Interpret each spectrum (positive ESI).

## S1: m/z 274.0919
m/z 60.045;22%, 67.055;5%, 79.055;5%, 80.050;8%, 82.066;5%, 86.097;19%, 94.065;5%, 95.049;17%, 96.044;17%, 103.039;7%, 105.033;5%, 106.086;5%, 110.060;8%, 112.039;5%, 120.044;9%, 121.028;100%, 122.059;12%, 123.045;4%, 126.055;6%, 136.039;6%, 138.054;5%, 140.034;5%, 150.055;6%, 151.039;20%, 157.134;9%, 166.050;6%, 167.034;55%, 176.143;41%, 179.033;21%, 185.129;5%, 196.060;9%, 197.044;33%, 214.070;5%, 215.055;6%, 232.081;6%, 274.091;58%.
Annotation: Likely formula C11H19NO9 ([M+H-2H2O]+, ion C11H16NO7+). Likely class: Organooxygen compounds. Confidence 0.90. It comes off at 26.1 min.
Peaks:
m/z 60.045 C2H6NO+
m/z 67.055 C5H7+
m/z 79.055 C6H7+
m/z 80.050 C5H6N+
m/z 82.066 C5H8N+
m/z 86.097 C5H12N+
m/z 94.065 C6H8N+
m/z 95.049 C6H7O+
m/z 96.044 C5H6NO+
m/z 103.039 C4H7O3+
m/z 105.033 C7H5O+
m/z 106.086 C4H12NO2+
m/z 110.060 C6H8NO+
m/z 112.039 C5H6NO2+
m/z 120.044 C7H6NO+
m/z 121.028 C7H5O2+
m/z 122.059 C7H8NO+
m/z 123.045 C7H7O2+
m/z 126.055 C6H8NO2+
m/z 136.039 C7H6NO2+
m/z 138.054 C7H8NO2+
m/z 140.034 C6H6NO3+
m/z 150.055 C8H8NO2+
m/z 151.039 C8H7O3+
m/z 166.050 C8H8NO3+
m/z 167.034 C8H7O4+
m/z 179.033 C9H7O4+ (C2H9NO3 lost)
m/z 196.060 C9H10NO4+ (C2H6O3 lost)
m/z 197.044 C9H9O5+ (C2H7NO2 lost)
m/z 215.055 C9H11O6+ (C2H5NO lost)
m/z 232.081 C9H14NO6+ (C2H2O lost)
m/z 274.091 precursor
Structure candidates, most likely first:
N-acetylneuraminate, CC(=O)NC1C(O)CC(O)(C(=O)O)OC1C(O)C(O)CO as [M+H-2H2O]+ (0.30)
5-N-Acetyl-2-deoxy-2,3-didehydro-neuraminic acid, CC(=O)NC1C(O)C=C(C(=O)O)OC1C(O)C(O)CO as [M+H-H2O]+ (0.21)
N-acetyl-2,7-anhydro-alpha-neuraminic acid, CC(=O)NC1C(O)CC2(C(=O)O)OC(C(O)CO)C1O2 as [M+H-H2O]+ (0.04)
CC(=O)NC1C2CC(O)(OC1C(O)C(O)CO)C(=O)O2 as [M+H-H2O]+ (0.04)
none of these (0.41)

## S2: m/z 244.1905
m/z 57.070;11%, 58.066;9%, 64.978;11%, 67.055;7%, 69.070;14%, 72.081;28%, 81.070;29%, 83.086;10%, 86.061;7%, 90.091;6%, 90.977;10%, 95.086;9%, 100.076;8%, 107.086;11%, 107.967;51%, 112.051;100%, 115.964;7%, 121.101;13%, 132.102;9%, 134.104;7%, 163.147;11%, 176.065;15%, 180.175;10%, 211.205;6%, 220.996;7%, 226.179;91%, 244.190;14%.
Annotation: The ion is C13H26NO3+. It comes off at 26.2 min.

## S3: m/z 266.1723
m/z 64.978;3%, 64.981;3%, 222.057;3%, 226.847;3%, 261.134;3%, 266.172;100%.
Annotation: The ion is C13H25NNaO3+. This ion alone may not settle the call. It comes off at 26.2 min.

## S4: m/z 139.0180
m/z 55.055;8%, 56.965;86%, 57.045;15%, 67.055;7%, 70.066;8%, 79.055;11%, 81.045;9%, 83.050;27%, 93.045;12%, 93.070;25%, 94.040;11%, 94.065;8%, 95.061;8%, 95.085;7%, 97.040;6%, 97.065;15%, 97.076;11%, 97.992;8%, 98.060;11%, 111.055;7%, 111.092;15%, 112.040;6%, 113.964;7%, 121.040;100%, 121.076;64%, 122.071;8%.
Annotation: Unknown. It comes off at 26.3 min.

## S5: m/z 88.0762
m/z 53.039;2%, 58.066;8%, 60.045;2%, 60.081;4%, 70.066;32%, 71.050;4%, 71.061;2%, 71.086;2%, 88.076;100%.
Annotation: Likely formula C4H9NO ([M+H]+, ion C4H10NO+). Confidence 0.82. It comes off at 26.3 min.
Peaks:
m/z 53.039 C4H5+ (H2O + NH3 lost)
m/z 58.066 C3H8N+ (CH2O lost)
m/z 60.045 C2H6NO+ (C2H4 lost)
m/z 60.081 C3H10N+ (CO lost)
m/z 70.066 C4H8N+ (H2O lost)
m/z 71.050 C4H7O+ (NH3 lost)
m/z 88.076 precursor
Structure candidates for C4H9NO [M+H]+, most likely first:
2-methylazetidin-2-ol, CC1(O)CCN1 (0.07)
3-aminobut-3-en-2-ol, C=C(N)C(C)O (0.05)
1-imino-2-methylpropan-2-ol, CC(C)(O)C=N (0.03)
none of these (0.85)

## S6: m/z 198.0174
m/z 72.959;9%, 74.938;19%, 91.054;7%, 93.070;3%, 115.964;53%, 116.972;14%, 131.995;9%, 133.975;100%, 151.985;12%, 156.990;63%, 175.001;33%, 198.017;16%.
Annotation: Likely inorganic or metal-containing ion. Confidence 0.80. It comes off at 26.3 min.

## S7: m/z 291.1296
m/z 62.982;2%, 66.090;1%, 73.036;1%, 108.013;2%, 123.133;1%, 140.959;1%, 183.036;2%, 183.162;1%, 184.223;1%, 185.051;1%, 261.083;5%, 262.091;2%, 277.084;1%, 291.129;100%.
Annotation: [M]+ of C20H20P; best candidate, uncertain: Ethyltriphenylphosphonium, CC[P+](c1ccccc1)(c1ccccc1)c1ccccc1. This spectrum alone may not be enough to confirm it. Confidence 0.62. It comes off at 26.3 min.
Peaks:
m/z 108.013 C6H5P+•
m/z 183.036 C12H8P+
m/z 185.051 C12H10P+
m/z 261.083 C18H14P+ (C2H6 lost)
m/z 262.091 C18H15P+•
m/z 291.129 precursor
Structure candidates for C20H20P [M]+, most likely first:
Ethyltriphenylphosphonium, CC[P+](c1ccccc1)(c1ccccc1)c1ccccc1 (0.62)
none of these (0.38)

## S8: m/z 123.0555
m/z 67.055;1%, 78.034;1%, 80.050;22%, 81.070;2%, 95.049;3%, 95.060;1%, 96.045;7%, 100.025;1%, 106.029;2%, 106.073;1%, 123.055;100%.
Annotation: [M+H]+ of C6H6N2O; a weak lead is Nicotinamide, NC(=O)c1cccnc1 or something close to it. Likely class: Pyridines and derivatives. Confidence 0.65. It comes off at 26.3 min.
Peaks:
m/z 78.034 C5H4N+ (CH3NO lost)
m/z 80.050 C5H6N+ (HNCO lost)
m/z 95.060 C5H7N2+ (CO lost)
m/z 96.045 C5H6NO+ (HCN lost)
m/z 106.029 C6H4NO+ (NH3 lost)
m/z 123.055 precursor
Structure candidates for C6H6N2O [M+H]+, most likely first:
Nicotinamide, NC(=O)c1cccnc1 (0.40)
none of these (0.60)

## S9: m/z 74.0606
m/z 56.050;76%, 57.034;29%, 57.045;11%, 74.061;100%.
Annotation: Tentative composition C3H8NO+. Confidence 0.83. It comes off at 26.3 min.
Peaks:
m/z 56.050 C3H6N+ (H2O lost)
m/z 57.034 C3H5O+ (NH3 lost)
m/z 74.061 precursor
Structure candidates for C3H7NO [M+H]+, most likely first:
2-aminoprop-2-en-1-ol, C=C(N)CO (0.09)
N-Methylacetamide, CNC(C)=O (0.08)
Propanamide, CCC(N)=O (0.07)
Aminoacetone, CC(=O)CN (0.06)
3-aminoprop-2-en-1-ol, NC=CCO (0.06)
none of these (0.64)

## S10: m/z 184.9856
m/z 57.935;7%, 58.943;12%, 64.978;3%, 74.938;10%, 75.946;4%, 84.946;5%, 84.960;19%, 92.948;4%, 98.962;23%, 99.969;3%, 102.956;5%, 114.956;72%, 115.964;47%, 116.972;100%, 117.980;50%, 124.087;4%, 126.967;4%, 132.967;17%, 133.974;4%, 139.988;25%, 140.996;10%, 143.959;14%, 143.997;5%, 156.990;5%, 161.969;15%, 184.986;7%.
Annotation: Likely inorganic or metal-containing ion. Confidence 0.80. It comes off at 26.3 min.

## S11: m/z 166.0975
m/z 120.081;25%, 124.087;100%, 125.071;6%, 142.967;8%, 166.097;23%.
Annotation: Likely formula C8H11N3O ([M+H]+, ion C8H12N3O+). Likely class: Organonitrogen compounds. Confidence 0.87. It comes off at 26.3 min.
Peaks:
m/z 124.087 C6H10N3+ (C2H2O lost)
m/z 125.071 C6H9N2O+ (C2H3N lost)
m/z 166.097 precursor

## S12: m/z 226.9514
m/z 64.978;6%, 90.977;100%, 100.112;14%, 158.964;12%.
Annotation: Probably not a sample metabolite as such: salt cluster ion, C3H3O6Na4+. Confidence 0.97. It comes off at 26.3 min.

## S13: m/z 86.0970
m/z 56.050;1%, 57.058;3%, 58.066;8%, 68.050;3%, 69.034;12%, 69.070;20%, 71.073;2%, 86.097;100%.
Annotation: Neutral losses: NH3 to 69.070, C2H4 to 58.066. It comes off at 26.4 min.

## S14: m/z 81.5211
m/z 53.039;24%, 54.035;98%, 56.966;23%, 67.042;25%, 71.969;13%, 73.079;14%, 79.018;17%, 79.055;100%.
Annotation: No annotation. It comes off at 26.4 min.

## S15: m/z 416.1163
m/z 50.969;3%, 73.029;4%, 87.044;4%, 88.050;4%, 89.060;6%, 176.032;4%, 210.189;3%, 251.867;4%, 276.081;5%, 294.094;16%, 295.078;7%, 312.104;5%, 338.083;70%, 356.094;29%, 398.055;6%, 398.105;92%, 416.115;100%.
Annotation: Likely formula C15H23NO11 ([M+Na]+, ion C15H23NNaO11+). Confidence 0.94. It comes off at 26.4 min.
Peaks:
m/z 87.044 C4H7O2+
m/z 89.060 C4H9O2+
m/z 176.032 C7H7NNaO3+
m/z 295.078 C12H16NaO7+
m/z 356.094 C13H19NNaO9+ (C2H4O2 lost)
m/z 416.115 precursor
Structure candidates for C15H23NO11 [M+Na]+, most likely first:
CC(=O)NC1C(O)CC(O)(C(=O)O)OC1C(O)C(COC(C)=O)OC(C)=O (0.16)
CC(=O)NC1C(O)CC(O)(C(=O)O)OC1C(OC(C)=O)C(O)COC(C)=O (0.10)
none of these (0.74)

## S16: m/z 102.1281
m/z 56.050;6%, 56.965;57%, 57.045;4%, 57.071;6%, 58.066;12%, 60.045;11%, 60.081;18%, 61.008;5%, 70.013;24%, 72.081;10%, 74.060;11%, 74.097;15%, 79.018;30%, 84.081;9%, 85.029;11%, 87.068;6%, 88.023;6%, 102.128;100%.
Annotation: Neutral losses: C2H4 to 74.097, C3H6 to 60.081, C2H7N to 57.071. Small ions: 74.097 C4H12N+. It comes off at 26.4 min.

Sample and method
Acquired on: Q Exactive Plus
Run type: blank
Method: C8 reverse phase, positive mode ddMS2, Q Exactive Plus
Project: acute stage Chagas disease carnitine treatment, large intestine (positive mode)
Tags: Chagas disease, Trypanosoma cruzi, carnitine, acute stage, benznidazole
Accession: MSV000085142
